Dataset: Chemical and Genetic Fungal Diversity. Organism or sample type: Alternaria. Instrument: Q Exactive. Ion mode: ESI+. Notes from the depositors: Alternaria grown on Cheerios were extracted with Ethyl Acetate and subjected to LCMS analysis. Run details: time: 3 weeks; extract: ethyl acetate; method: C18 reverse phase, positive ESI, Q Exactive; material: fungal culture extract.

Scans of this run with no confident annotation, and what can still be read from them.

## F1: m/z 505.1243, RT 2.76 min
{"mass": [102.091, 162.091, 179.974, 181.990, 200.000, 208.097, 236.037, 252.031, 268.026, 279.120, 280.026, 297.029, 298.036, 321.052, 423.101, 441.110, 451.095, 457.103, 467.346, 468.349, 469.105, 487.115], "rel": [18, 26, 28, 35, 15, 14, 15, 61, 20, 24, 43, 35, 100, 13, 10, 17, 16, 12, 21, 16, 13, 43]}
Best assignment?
Probably not a sample metabolite as such: iron adduct ion, FeC16H35NO11S+.

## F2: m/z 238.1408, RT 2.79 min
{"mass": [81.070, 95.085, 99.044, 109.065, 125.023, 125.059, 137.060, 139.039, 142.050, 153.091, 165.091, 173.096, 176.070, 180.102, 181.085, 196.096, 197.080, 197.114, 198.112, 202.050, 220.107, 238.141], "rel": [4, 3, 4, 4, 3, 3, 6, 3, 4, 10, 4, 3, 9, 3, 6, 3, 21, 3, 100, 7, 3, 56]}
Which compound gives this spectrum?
Best ion formula, uncertain: C11H21NNaO3+. Another ion of the same compound would help confirm this.

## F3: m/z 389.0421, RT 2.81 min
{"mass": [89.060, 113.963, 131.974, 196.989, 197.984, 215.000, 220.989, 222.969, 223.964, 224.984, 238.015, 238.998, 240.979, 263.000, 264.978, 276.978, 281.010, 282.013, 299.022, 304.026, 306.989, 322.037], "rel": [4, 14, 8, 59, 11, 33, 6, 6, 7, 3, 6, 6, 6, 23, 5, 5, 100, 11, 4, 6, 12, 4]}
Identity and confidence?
Probably not a sample metabolite as such: iron adduct ion, FeC16H17N2O6+.

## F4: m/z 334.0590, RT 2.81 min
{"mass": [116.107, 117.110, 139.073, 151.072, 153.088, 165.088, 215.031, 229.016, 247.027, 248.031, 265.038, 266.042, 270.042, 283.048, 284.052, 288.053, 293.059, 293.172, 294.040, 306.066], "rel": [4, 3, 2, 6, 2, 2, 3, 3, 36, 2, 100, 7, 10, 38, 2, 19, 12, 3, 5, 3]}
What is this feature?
Ranked ion formulas (unconfirmed): C12H16NO8S+ 0.19. Neutral losses: CH2O2 to 288.053.

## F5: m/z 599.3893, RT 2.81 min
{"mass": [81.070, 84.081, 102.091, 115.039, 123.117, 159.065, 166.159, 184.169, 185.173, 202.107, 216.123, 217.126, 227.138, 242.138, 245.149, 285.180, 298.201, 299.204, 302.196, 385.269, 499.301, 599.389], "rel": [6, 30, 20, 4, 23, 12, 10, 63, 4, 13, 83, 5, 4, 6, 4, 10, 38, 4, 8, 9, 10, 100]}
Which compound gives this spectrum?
Best ion formula, uncertain: C31H55N2O9+.
Peak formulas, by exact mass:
- 81.070 C6H9+
- 84.081 C5H10N+
- 102.091 C5H12NO+
- 115.039 C5H7O3+
- 123.117 C9H15+
- 159.065 C7H11O4+
- 166.159 C11H20N+
- 184.169 C11H22NO+
- 202.107 C9H16NO4+
- 216.123 C10H18NO4+
- 227.138 C11H19N2O3+
- 242.138 C12H20NO4+
- 245.149 C11H21N2O4+
- 285.180 C14H25N2O4+
- 298.201 C16H28NO4+
- 302.196 C15H28NO5+
- 385.269 C20H37N2O5+
- 499.301 C25H43N2O8+
- 599.389 C31H55N2O9+ (precursor)

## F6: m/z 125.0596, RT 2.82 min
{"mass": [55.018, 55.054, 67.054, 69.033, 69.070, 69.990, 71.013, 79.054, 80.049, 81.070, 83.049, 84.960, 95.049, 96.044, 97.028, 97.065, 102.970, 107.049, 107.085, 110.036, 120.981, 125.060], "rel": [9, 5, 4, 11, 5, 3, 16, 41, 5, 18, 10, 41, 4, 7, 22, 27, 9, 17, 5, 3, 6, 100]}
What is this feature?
Likely formula C7H8O2 ([M+H]+, ion C7H9O2+).
Peak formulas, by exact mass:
- 55.018 C3H3O+ (loss of C4H6O)
- 55.054 C4H7+ (loss of C3H2O2)
- 67.054 C5H7+ (loss of C2H2O2)
- 69.033 C4H5O+ (loss of C3H4O)
- 69.070 C5H9+ (loss of C2O2)
- 71.013 C3H3O2+ (loss of C4H6)
- 79.054 C6H7+ (loss of CH2O2)
- 81.070 C6H9+ (loss of CO2)
- 83.049 C5H7O+ (loss of C2H2O)
- 95.049 C6H7O+ (loss of CH2O)
- 97.028 C5H5O2+ (loss of C2H4)
- 97.065 C6H9O+ (loss of CO)
- 107.049 C7H7O+ (loss of H2O)
- 125.060 C7H9O2+ (precursor)

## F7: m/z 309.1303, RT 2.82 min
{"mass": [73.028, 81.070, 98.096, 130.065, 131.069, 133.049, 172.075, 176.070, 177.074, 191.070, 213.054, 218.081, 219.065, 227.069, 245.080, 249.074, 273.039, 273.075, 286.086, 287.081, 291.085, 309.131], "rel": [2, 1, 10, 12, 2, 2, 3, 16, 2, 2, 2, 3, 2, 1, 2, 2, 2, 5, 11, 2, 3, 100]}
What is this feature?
Best ion formula, uncertain: C14H22NaO6+. Another ion of the same compound would help confirm this.

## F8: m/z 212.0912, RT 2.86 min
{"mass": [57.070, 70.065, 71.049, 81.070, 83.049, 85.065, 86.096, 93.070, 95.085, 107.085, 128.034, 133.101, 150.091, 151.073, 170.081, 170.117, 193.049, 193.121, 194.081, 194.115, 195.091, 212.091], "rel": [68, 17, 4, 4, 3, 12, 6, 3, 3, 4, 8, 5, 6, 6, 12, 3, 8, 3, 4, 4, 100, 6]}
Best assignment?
Ion formula C10H14NO4+; adduct and structure open.
Peak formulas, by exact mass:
- 57.070 C4H9+
- 70.065 C4H8N+
- 81.070 C6H9+
- 85.065 C5H9O+
- 128.034 C5H6NO3+ (loss of C5H8O)
- 150.091 C9H12NO+ (loss of CH2O3)
- 170.081 C8H12NO3+ (loss of C2H2O)
- 194.081 C10H12NO3+ (loss of H2O)
- 212.091 C10H14NO4+ (precursor)

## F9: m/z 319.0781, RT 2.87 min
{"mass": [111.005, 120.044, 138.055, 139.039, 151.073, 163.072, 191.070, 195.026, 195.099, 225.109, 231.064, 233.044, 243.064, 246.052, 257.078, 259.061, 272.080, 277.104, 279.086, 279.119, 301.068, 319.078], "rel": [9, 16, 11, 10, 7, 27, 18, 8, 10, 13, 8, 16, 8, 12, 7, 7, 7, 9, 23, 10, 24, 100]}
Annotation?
Best ion formula, uncertain: C14H16NaO7+.
Peak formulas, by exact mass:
- 111.005 C3H4NaO3+
- 139.039 C7H7O3+
- 151.073 C7H12NaO2+
- 163.072 C8H12NaO2+
- 191.070 C11H11O3+
- 195.026 C7H8NaO5+
- 233.044 C12H9O5+ (loss of C2H7NaO2)
- 243.064 C14H11O4+ (loss of H5NaO3)
- 246.052 C13H10O5+•
- 257.078 C13H14NaO4+ (loss of CH2O3)
- 279.086 C14H15O6+ (loss of HNaO)
- 301.068 C14H14NaO6+ (loss of H2O)
- 319.078 C14H16NaO7+ (precursor)

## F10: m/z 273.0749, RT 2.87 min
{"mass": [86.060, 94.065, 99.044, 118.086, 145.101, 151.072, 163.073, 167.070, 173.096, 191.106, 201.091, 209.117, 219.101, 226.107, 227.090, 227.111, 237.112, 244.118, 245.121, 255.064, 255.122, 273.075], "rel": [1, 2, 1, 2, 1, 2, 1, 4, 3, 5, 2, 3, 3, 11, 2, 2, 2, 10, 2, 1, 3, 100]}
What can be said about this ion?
Best ion formula, uncertain: C15H13O5+.

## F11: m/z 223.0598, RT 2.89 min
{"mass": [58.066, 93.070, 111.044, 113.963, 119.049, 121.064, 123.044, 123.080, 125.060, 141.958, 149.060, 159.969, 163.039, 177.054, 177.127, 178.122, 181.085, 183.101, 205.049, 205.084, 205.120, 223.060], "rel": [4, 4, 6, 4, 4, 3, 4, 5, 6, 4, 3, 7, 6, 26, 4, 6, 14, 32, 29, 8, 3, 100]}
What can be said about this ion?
Likely formula C11H10O5 ([M+H]+, ion C11H11O5+).
Peak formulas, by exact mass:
- 93.070 C7H9+
- 111.044 C6H7O2+
- 119.049 C8H7O+
- 121.064 C8H9O+
- 123.044 C7H7O2+
- 123.080 C8H11O+ (loss of C3O4)
- 125.060 C7H9O2+ (loss of C4H2O3)
- 149.060 C9H9O2+ (loss of C2H2O3)
- 163.039 C9H7O3+ (loss of C2H4O2)
- 177.054 C10H9O3+ (loss of CH2O2)
- 205.049 C11H9O4+ (loss of H2O)
- 223.060 C11H11O5+ (precursor)

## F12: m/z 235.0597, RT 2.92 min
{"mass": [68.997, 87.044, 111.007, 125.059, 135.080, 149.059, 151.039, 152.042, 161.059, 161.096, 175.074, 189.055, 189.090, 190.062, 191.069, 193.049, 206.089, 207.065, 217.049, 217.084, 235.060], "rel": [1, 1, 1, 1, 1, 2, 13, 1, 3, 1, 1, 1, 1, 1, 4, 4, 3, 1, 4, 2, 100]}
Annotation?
Likely formula C12H10O5 ([M+H]+, ion C12H11O5+).
Peak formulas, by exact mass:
- 68.997 C3HO2+
- 87.044 C4H7O2+
- 111.007 C5H3O3+
- 149.059 C9H9O2+ (loss of C3H2O3)
- 151.039 C8H7O3+ (loss of C4H4O2)
- 161.059 C10H9O2+ (loss of C2H2O3)
- 189.055 C11H9O3+ (loss of CH2O2)
- 190.062 C11H10O3+•
- 191.069 C11H11O3+ (loss of CO2)
- 193.049 C10H9O4+ (loss of C2H2O)
- 207.065 C11H11O4+ (loss of CO)
- 217.049 C12H9O4+ (loss of H2O)
- 235.060 C12H11O5+ (precursor)
Candidates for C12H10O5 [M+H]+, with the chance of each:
- 6-(2,4-dihydroxy-6-methylphenyl)-4-hydroxypyran-2-one, Cc1cc(O)cc(O)c1-c1cc(O)cc(=O)o1 0.37
- 3-acetyl-4,7-dihydroxy-5-methylchromen-2-one, CC(=O)c1c(O)c2c(C)cc(O)cc2oc1=O 0.12
- 6-[(3,5-dihydroxyphenyl)methyl]-4-hydroxypyran-2-one, O=c1cc(O)cc(Cc2cc(O)cc(O)c2)o1 0.03
- other 0.48

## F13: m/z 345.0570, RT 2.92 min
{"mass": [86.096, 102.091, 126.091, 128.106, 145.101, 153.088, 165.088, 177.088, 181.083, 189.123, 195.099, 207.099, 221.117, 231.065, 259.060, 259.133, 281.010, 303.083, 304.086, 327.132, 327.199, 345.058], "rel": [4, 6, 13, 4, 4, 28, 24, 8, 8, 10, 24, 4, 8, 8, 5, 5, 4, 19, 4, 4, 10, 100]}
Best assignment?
Small ions: 128.106 C7H14NO+, 126.091 C7H12NO+, 102.091 C5H12NO+, 86.096 C5H12N+.

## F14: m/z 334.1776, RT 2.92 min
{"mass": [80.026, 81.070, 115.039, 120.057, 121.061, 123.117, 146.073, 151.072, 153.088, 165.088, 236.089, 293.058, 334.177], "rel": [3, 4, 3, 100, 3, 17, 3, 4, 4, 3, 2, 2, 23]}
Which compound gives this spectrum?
Likely formula C16H28ClNO4 ([M+H]+, ion C16H29ClNO4+).
Peak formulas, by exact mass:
- 120.057 C5H11ClN+
- 123.117 C9H15+
- 334.177 C16H29ClNO4+ (precursor)
Candidates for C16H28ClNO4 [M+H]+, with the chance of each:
- CC1(C)CC(OC(=O)CCCC(=O)O)CC(C)(C)N1CCCl (in silico) 0.14
- other 0.86

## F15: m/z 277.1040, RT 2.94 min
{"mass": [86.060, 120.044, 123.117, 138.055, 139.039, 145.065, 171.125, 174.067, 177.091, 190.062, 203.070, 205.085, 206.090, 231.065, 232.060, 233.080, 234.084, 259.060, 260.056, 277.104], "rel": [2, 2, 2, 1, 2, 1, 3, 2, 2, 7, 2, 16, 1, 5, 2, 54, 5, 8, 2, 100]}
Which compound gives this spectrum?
Best ion formula, uncertain: C13H18NaO5+.

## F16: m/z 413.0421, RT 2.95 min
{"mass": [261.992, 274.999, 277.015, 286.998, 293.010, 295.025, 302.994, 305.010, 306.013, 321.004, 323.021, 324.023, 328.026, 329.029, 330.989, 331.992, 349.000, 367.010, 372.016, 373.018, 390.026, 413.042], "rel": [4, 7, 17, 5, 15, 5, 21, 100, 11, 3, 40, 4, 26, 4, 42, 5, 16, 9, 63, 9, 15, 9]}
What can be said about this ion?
Probably not a sample metabolite as such: iron adduct ion, FeC18H17N2O6+.

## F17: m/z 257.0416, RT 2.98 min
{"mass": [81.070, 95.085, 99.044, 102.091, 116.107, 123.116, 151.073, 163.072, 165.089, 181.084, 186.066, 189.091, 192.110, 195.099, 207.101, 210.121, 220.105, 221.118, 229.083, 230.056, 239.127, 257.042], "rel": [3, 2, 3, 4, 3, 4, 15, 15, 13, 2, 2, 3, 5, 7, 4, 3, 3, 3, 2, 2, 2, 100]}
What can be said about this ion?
Best ion formula, uncertain: C12H10NaO5+. Another ion of the same compound would help confirm this.

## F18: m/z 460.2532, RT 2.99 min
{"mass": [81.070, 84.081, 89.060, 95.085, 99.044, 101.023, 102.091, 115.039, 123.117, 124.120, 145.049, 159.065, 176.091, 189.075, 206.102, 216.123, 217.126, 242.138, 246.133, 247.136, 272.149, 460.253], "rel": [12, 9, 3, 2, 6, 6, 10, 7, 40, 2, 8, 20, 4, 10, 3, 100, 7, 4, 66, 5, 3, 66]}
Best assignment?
Likely formula C22H37NO9 ([M+H]+, ion C22H38NO9+).
Peak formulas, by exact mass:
- 81.070 C6H9+
- 84.081 C5H10N+
- 99.044 C5H7O2+
- 101.023 C4H5O3+
- 102.091 C5H12NO+
- 115.039 C5H7O3+
- 123.117 C9H15+
- 145.049 C6H9O4+
- 159.065 C7H11O4+
- 176.091 C7H14NO4+
- 189.075 C8H13O5+
- 216.123 C10H18NO4+
- 246.133 C11H20NO5+
- 460.253 C22H38NO9+ (precursor)
Candidates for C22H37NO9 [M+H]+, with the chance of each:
- COC(=O)CCC(=O)OC1CC(C)(C)N(CCOC(=O)CCC(=O)OCCO)C(C)(C)C1 (in silico) 0.20
- other 0.80

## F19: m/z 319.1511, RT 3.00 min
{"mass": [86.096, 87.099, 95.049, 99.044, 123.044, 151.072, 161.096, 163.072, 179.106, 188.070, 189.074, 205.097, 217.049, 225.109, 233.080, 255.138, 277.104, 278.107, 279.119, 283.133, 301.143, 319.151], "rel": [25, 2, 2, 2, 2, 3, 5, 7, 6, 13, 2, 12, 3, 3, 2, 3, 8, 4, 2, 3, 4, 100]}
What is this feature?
Neutral losses: C3H6 to 277.104. Small ions: 123.044 C7H7O2+, 99.044 C5H7O2+, 95.049 C6H7O+, 86.096 C5H12N+.

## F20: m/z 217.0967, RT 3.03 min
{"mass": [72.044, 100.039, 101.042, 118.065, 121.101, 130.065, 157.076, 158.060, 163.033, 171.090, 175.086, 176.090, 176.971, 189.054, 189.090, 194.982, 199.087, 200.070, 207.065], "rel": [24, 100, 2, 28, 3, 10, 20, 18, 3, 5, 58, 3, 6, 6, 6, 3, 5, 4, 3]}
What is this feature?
Likely N-Acetyl-beta-oxotryptamine, CC(=O)NCC(=O)c1c[nH]c2ccccc12 (C12H12N2O2, [M+H]+). Likely class: Indoles and derivatives.
Peak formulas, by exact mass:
- 72.044 C3H6NO+
- 100.039 C4H6NO2+ from *C(=O)CNC(C)=O
- 118.065 C8H8N+ from *c1c[nH]c2ccccc12
- 130.065 C9H8N+ indolylmethyl (quinolinium)
- 157.076 C10H9N2+ (loss of C2H4O2)
- 158.060 C10H8NO+ from *CC(=O)c1c[nH]c2ccccc12
- 175.086 C10H11N2O+ (loss of C2H2O)
- 199.087 C12H11N2O+ (loss of H2O)
Candidates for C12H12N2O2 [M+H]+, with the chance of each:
- N-Acetyl-beta-oxotryptamine, CC(=O)NCC(=O)c1c[nH]c2ccccc12 0.70
- N-[(1S)-1-(1H-indol-3-yl)-2-oxoethyl]acetamide, CC(=O)NC(C=O)c1c[nH]c2ccccc12 0.04
- other 0.26

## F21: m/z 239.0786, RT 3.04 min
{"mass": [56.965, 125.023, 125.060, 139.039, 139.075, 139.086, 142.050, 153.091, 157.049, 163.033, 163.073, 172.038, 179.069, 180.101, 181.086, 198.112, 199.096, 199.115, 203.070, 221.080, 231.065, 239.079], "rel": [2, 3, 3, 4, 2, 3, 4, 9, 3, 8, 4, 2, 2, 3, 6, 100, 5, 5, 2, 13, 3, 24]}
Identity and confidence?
Best ion formula, uncertain: C12H12N2NaO2+. Another ion of the same compound would help confirm this. Some main peaks are unassigned, so the spectrum may be mixed.

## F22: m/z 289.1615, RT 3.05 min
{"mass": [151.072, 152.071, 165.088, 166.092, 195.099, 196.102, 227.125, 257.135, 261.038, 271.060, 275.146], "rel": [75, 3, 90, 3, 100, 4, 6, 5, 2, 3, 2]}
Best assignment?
Tentatively COCN(CO)c1nc(N)nc(N(COC)COC)n1 (C10H20N6O4, [M+H]+). Likely class: Organooxygen compounds.
Peak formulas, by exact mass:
- 195.099 C7H11N6O+ (loss of C3H10O3)
- 227.125 C8H15N6O2+ (loss of C2H6O2)
- 257.135 C9H17N6O3+ (loss of CH4O)
Candidates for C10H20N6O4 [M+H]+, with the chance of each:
- COCN(CO)c1nc(N)nc(N(COC)COC)n1 0.50
- COCNc1nc(NCOC)nc(N(CO)COC)n1 0.13
- other 0.37
